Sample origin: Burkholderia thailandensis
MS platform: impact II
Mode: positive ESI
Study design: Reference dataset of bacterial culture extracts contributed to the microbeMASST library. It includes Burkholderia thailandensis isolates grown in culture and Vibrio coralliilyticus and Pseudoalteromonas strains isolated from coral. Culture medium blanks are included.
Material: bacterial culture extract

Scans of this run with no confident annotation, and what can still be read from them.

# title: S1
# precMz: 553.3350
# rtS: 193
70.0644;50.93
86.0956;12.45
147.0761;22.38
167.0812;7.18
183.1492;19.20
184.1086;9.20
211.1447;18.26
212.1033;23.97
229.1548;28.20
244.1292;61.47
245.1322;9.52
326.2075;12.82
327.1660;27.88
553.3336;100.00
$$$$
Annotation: Ion C26H45N6O7+, likely [M+H]+ of C26H44N6O7; structure open. A better scan would help confirm this. (p = 0.92).
Structure candidates for C26H44N6O7 [M+H]+, most likely first: CC(C)CC(N)C(=O)N1CCCC1C(=O)NC(C(=O)N1CCCC1C(=O)NC(CCC(N)=O)C(=O)O)C(C)C: 0.48; other: 0.52
Peak assignments: 70.0644 = C4H8N+; 86.0956 = C5H12N+; 147.0761 = C5H11N2O3+; 167.0812 = C8H11N2O2+; 183.1492 = C10H19N2O+; 184.1086 = C8H14N3O2+; 211.1447 = C11H19N2O2+; 212.1033 = C9H14N3O3+; 229.1548 = C11H21N2O3+; 244.1292 = C10H18N3O4+; 326.2075 = C16H28N3O4+; 327.1660 = C14H23N4O5+; 553.3336 = precursor

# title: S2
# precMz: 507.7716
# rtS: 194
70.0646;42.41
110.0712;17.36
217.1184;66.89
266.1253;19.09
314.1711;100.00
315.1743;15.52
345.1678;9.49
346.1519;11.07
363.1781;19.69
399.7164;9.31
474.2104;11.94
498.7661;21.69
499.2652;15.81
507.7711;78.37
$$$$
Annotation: By mass alone: 110.0712 C5H8N3+, 70.0646 C4H8N+. Possible markers: 110.0712 (histidine immonium), 70.0646 (proline immonium).

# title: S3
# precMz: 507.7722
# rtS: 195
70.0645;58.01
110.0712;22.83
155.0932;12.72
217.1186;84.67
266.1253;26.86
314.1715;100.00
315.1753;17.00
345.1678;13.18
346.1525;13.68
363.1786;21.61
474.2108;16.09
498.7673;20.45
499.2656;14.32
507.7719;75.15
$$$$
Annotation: By mass alone: 155.0932 C6H11N4O+, 110.0712 C5H8N3+. Possible markers: 110.0712 (histidine immonium).
